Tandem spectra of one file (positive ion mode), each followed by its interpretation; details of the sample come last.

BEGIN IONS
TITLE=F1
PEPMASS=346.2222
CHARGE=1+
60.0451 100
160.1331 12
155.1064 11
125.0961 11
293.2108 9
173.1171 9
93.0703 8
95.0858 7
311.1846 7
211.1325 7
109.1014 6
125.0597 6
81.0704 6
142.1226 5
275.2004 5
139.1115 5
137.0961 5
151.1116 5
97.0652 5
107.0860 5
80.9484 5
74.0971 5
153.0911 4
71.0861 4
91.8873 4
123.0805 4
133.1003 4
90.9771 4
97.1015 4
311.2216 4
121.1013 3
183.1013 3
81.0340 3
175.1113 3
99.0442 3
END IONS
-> C17H32NO6+; most likely C17H31NO6 as [M+H]+. No structure assigned. A better scan would help confirm this. Estimated probability 0.74. RT = 3.3 min.
Annotated peaks: m/z 60.0451 C2H6NO+; m/z 71.0861 C5H11+; m/z 74.0971 C4H12N+; m/z 81.0704 C6H9+; m/z 93.0703 C7H9+; m/z 95.0858 C7H11+; m/z 97.0652 C6H9O+; m/z 107.0860 C8H11+; m/z 109.1014 C8H13+; m/z 125.0597 C7H9O2+; m/z 125.0961 C8H13O+; m/z 137.0961 C9H13O+; m/z 139.1115 C9H15O+; m/z 142.1226 C8H16NO+; m/z 151.1116 C10H15O+ loss of C7H17NO5; m/z 153.0911 C9H13O2+ loss of C8H19NO4; m/z 155.1064 C9H15O2+ loss of C8H17NO4; m/z 160.1331 C8H18NO2+ loss of C9H14O4; m/z 173.1171 C9H17O3+ loss of C8H15NO3; m/z 211.1325 C12H19O3+ loss of C5H13NO3
Chance of each structure: O=C(O)CCCCCCCCCCCCC(=O)NC(CO)C(=O)O as [M+H]+ 0.23; Cyclohexane-1,2-dicarboxylic mono carboxyisooctyl ester, CC(CCCOC(=O)C1CCCCC1C(=O)O)CCCC(=O)O as [M+NH4]+ 0.03; not listed 0.74

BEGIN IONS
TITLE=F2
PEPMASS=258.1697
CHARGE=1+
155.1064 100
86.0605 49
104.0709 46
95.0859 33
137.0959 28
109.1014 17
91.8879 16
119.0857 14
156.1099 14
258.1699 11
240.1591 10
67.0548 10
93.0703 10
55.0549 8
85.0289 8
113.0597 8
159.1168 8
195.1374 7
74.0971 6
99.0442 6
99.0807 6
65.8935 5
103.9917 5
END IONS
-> C13H24NO4+; most likely C13H23NO4 as [M+H]+. No structure assigned. Estimated probability 0.86. RT = 3.4 min.
Annotated peaks: m/z 55.0549 C4H7+; m/z 67.0548 C5H7+ loss of C8H17NO4; m/z 74.0971 C4H12N+ loss of C9H12O4; m/z 85.0289 C4H5O2+ loss of C9H19NO2; m/z 86.0605 C4H8NO+ loss of C9H16O3; m/z 93.0703 C7H9+ loss of C6H15NO4; m/z 95.0859 C7H11+ loss of C6H13NO4; m/z 99.0442 C5H7O2+ loss of C8H17NO2; m/z 99.0807 C6H11O+ loss of C7H13NO3; m/z 104.0709 C4H10NO2+ loss of C9H14O2; m/z 109.1014 C8H13+ loss of C5H11NO4; m/z 113.0597 C6H9O2+ loss of C7H15NO2; m/z 119.0857 C9H11+ loss of C4H13NO4; m/z 137.0959 C9H13O+ loss of C4H11NO3; m/z 155.1064 C9H15O2+ loss of C4H9NO2; m/z 159.1168 C12H15+ loss of CH9NO4; m/z 195.1374 C12H19O2+ loss of CH5NO2; m/z 240.1591 C13H22NO3+ loss of H2O; m/z 258.1699 precursor

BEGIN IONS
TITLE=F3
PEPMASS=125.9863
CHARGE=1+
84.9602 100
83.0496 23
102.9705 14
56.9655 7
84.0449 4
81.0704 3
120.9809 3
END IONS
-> Probably not a sample metabolite as such: calcium adduct ion, CaC3H4NO2+. Estimated probability 0.65. RT = 3.4 min

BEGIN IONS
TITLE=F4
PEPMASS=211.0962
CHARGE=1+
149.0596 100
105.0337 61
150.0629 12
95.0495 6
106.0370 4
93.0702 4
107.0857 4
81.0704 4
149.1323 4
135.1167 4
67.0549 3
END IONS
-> [M+H]+ of C11H14O4, probably 2-(2-Hydroxyethoxy)ethyl benzoate, O=C(OCCOCCO)c1ccccc1. Estimated probability 0.74. RT = 3.4 min.
Annotated peaks: m/z 93.0702 C7H9+ loss of C4H6O4; m/z 95.0495 C6H7O+ loss of C5H8O3; m/z 105.0337 C7H5O+ benzoyl; m/z 149.0596 C9H9O2+ loss of C2H6O2
Chance of each structure for C11H14O4 [M+H]+: 2-(2-Hydroxyethoxy)ethyl benzoate, O=C(OCCOCCO)c1ccccc1 0.74; not listed 0.26

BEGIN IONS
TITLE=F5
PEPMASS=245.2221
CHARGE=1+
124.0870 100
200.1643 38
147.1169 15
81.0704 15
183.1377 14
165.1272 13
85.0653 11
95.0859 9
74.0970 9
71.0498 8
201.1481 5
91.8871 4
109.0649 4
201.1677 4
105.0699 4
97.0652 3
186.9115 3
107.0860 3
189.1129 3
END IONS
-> Neutral losses: C2H7N to 200.1643. Small ions: 85.0653 C5H9O+. No formula scored well. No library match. RT = 3.4 min

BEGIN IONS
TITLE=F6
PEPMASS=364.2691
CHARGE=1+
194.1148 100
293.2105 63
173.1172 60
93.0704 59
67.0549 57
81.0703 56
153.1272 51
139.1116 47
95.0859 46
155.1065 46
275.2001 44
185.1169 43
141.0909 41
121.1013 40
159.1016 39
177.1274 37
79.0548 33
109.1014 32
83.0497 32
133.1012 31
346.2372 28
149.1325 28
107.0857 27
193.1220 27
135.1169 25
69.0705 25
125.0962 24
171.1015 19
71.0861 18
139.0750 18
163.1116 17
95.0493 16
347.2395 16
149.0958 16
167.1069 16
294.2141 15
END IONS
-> A weak lead: FA 18:1;O4, C18H34O6, [M+NH4]+. Estimated probability 0.51. RT = 3.4 min.
Annotated peaks: m/z 67.0549 C5H7+; m/z 69.0705 C5H9+; m/z 71.0861 C5H11+; m/z 79.0548 C6H7+; m/z 81.0703 C6H9+; m/z 83.0497 C5H7O+; m/z 93.0704 C7H9+; m/z 95.0493 C6H7O+; m/z 95.0859 C7H11+; m/z 107.0857 C8H11+; m/z 109.1014 C8H13+; m/z 121.1013 C9H13+; m/z 125.0962 C8H13O+; m/z 133.1012 C10H13+; m/z 135.1169 C10H15+; m/z 139.0750 C8H11O2+; m/z 139.1116 C9H15O+; m/z 141.0909 C8H13O2+; m/z 149.0958 C10H13O+; m/z 149.1325 C11H17+; m/z 153.1272 C10H17O+; m/z 155.1065 C9H15O2+; m/z 159.1016 C8H15O3+; m/z 163.1116 C11H15O+; m/z 167.1069 C10H15O2+ loss of C8H23NO4; m/z 171.1015 C9H15O3+ loss of C9H23NO3; m/z 173.1172 C9H17O3+ loss of C9H21NO3; m/z 177.1274 C12H17O+ loss of C6H21NO5; m/z 185.1169 C10H17O3+ loss of C8H21NO3; m/z 193.1220 C12H17O2+ loss of C6H21NO4; m/z 275.2001 C18H27O2+ loss of H11NO4

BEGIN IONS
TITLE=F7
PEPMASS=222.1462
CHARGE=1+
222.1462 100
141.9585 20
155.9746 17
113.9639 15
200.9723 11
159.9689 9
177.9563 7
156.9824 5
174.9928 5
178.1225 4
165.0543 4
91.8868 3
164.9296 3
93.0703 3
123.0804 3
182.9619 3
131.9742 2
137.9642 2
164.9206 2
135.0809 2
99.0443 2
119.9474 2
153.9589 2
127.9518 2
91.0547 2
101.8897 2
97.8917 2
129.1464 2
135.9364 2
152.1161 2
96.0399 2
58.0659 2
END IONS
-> The ion is C11H21NNaO2+. Another ion of the same compound would help confirm this. RT = 3.4 min

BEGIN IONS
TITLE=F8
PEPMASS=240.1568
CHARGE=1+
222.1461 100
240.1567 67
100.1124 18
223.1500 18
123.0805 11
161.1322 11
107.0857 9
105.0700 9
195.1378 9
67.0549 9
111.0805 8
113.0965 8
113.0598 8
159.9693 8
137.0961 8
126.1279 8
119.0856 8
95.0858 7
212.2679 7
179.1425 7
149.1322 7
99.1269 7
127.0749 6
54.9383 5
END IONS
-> Neutral losses: H2O to 222.1461. Small ions: 126.1279 C8H16N+, 113.0965 C7H13O+, 100.1124 C6H14N+. Tentative formulas, best first: C11H23NNaO3+ 0.11. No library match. RT = 3.4 min

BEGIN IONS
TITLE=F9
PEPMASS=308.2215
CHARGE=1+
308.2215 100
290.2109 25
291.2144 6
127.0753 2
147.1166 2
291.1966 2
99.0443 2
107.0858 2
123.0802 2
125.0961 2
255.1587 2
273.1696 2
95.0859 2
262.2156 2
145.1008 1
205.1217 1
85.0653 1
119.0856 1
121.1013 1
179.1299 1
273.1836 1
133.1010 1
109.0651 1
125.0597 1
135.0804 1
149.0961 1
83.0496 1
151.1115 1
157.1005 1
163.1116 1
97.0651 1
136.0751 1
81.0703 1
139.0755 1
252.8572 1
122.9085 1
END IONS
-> The ion is C18H30NO3+. RT = 3.5 min

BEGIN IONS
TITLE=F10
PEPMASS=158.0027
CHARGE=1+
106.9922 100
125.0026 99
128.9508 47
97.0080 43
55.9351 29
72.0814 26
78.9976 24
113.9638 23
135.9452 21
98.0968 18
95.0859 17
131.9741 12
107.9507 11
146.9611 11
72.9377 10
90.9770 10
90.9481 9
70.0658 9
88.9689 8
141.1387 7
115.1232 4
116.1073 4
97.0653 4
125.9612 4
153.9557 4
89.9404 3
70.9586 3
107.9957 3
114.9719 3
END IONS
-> No formula scored well. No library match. RT = 3.5 min

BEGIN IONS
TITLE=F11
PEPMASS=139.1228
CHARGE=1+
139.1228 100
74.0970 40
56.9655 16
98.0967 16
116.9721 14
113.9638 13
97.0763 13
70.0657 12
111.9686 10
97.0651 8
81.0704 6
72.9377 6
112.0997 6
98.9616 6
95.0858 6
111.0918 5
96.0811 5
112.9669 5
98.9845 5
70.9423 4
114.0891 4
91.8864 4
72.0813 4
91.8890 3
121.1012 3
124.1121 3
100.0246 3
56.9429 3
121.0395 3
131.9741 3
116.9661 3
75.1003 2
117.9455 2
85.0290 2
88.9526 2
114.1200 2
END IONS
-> The ion is C8H15N2+. A better scan would help confirm this. Estimated probability 0.97. RT = 3.5 min.
Annotated peaks: m/z 70.0657 C4H8N+ loss of C4H7N; m/z 72.0813 C4H10N+ loss of C4H5N; m/z 74.0970 C4H12N+ loss of C4H3N; m/z 81.0704 C6H9+ loss of C2H6N2; m/z 95.0858 C7H11+ loss of CH4N2; m/z 96.0811 C6H10N+ loss of C2H5N; m/z 97.0763 C5H9N2+ loss of C3H6; m/z 98.0967 C6H12N+ loss of C2H3N; m/z 111.0918 C6H11N2+ loss of C2H4; m/z 139.1228 precursor

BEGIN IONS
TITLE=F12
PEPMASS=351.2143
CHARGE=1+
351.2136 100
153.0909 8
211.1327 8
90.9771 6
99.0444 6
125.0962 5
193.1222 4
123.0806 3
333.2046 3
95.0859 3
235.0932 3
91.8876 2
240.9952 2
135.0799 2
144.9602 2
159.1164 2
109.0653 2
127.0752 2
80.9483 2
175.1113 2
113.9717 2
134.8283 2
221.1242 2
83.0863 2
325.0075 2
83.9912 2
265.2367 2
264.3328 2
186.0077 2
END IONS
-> Best ion formula, uncertain: C18H32NaO5+. Another ion of the same compound would help confirm this. Estimated probability 0.72. RT = 3.6 min.
Annotated peaks: m/z 83.0863 C6H11+; m/z 95.0859 C7H11+; m/z 99.0444 C5H7O2+; m/z 109.0653 C7H9O+; m/z 123.0806 C8H11O+; m/z 125.0962 C8H13O+; m/z 127.0752 C7H11O2+; m/z 135.0799 C9H11O+; m/z 153.0909 C9H13O2+ loss of C9H19NaO3; m/z 159.1164 C12H15+ loss of C6H17NaO5; m/z 175.1113 C12H15O+ loss of C6H17NaO4; m/z 193.1222 C12H17O2+ loss of C6H15NaO3; m/z 211.1327 C12H19O3+ loss of C6H13NaO2; m/z 333.2046 C18H30NaO4+ loss of H2O; m/z 351.2136 precursor

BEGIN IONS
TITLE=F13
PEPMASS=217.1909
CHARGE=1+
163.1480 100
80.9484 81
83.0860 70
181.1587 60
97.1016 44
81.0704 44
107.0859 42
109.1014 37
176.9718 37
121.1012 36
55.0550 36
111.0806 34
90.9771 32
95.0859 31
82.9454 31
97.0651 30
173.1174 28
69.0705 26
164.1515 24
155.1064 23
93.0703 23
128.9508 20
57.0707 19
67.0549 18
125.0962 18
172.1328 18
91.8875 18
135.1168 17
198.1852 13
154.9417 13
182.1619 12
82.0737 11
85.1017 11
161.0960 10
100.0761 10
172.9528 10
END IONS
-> Best ion formula, uncertain: C11H25N2O2+. Another ion of the same compound would help confirm this. Estimated probability 0.80. RT = 3.6 min.
Annotated peaks: m/z 55.0550 C4H7+ loss of C7H18N2O2; m/z 57.0707 C4H9+ loss of C7H16N2O2; m/z 67.0549 C5H7+ loss of C6H18N2O2; m/z 69.0705 C5H9+ loss of C6H16N2O2; m/z 81.0704 C6H9+ loss of C5H16N2O2; m/z 83.0860 C6H11+ loss of C5H14N2O2; m/z 85.1017 C6H13+ loss of C5H12N2O2; m/z 93.0703 C7H9+ loss of C4H16N2O2; m/z 95.0859 C7H11+ loss of C4H14N2O2; m/z 97.0651 C6H9O+ loss of C5H16N2O; m/z 97.1016 C7H13+ loss of C4H12N2O2; m/z 100.0761 C5H10NO+ loss of C6H15NO; m/z 107.0859 C8H11+ loss of C3H14N2O2; m/z 109.1014 C8H13+ loss of C3H12N2O2; m/z 111.0806 C7H11O+ loss of C4H14N2O; m/z 121.1012 C9H13+ loss of C2H12N2O2; m/z 125.0962 C8H13O+ loss of C3H12N2O; m/z 135.1168 C10H15+ loss of CH10N2O2; m/z 172.1328 C9H18NO2+ loss of C2H7N

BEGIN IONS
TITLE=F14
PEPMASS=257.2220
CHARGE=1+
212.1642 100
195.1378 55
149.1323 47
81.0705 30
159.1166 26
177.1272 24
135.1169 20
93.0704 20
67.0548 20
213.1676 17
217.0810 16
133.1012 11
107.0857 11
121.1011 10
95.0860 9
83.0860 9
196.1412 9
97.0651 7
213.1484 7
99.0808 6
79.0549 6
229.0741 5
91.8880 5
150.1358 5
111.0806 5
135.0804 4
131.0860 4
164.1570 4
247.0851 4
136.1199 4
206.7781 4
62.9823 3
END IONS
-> Best ion formula, uncertain: C14H29N2O2+. Another ion of the same compound would help confirm this. Estimated probability 0.80. RT = 3.6 min.
Annotated peaks: m/z 67.0548 C5H7+ loss of C9H22N2O2; m/z 79.0549 C6H7+ loss of C8H22N2O2; m/z 81.0705 C6H9+ loss of C8H20N2O2; m/z 83.0860 C6H11+ loss of C8H18N2O2; m/z 93.0704 C7H9+ loss of C7H20N2O2; m/z 95.0860 C7H11+ loss of C7H18N2O2; m/z 97.0651 C6H9O+ loss of C8H20N2O; m/z 99.0808 C6H11O+ loss of C8H18N2O; m/z 107.0857 C8H11+ loss of C6H18N2O2; m/z 111.0806 C7H11O+ loss of C7H18N2O; m/z 121.1011 C9H13+ loss of C5H16N2O2; m/z 131.0860 C10H11+ loss of C4H18N2O2; m/z 133.1012 C10H13+ loss of C4H16N2O2; m/z 135.0804 C9H11O+ loss of C5H18N2O; m/z 135.1169 C10H15+ loss of C4H14N2O2; m/z 149.1323 C11H17+ loss of C3H12N2O2; m/z 212.1642 C12H22NO2+ loss of C2H7N

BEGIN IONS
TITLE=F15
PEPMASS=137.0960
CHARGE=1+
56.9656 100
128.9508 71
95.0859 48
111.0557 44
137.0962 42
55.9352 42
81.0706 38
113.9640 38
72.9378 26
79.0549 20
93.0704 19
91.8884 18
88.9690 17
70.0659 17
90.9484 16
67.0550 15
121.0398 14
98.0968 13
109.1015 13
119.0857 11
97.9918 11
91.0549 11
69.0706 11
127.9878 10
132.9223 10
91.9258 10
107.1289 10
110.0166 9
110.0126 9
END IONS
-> Neutral losses: H2O to 119.0857, CO to 109.1015, C2H2O to 95.0859, C2H6O to 91.0549. Small ions: 119.0857 C9H11+, 109.1015 C8H13+, 95.0859 C7H11+, 93.0704 C7H9+. No formula scored well. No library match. RT = 3.6 min

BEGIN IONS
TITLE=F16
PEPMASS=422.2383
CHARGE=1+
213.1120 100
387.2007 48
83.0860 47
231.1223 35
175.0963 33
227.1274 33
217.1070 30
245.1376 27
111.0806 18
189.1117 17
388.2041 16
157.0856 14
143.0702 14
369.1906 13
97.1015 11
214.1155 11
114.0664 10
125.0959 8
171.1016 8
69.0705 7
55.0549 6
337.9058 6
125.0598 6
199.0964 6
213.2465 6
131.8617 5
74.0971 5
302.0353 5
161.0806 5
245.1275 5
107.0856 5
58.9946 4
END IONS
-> Best ion formula, uncertain: C19H36NO9+. RT = 3.6 min.
Annotated peaks: m/z 55.0549 C4H7+; m/z 69.0705 C5H9+; m/z 83.0860 C6H11+; m/z 97.1015 C7H13+; m/z 107.0856 C8H11+; m/z 111.0806 C7H11O+; m/z 125.0598 C7H9O2+; m/z 125.0959 C8H13O+; m/z 143.0702 C7H11O3+; m/z 157.0856 C8H13O3+; m/z 161.0806 C7H13O4+; m/z 171.1016 C9H15O3+; m/z 175.0963 C8H15O4+; m/z 189.1117 C9H17O4+; m/z 199.0964 C10H15O4+; m/z 213.1120 C11H17O4+; m/z 217.1070 C10H17O5+; m/z 227.1274 C12H19O4+ loss of C7H17NO5; m/z 231.1223 C11H19O5+ loss of C8H17NO4; m/z 369.1906 C19H29O7+ loss of 2 H2O + NH3

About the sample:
Source: Homo sapiens
Mass spectrometer: Q Exactive
Study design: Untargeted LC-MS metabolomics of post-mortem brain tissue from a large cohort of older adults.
Material: brain tissue
Dataset: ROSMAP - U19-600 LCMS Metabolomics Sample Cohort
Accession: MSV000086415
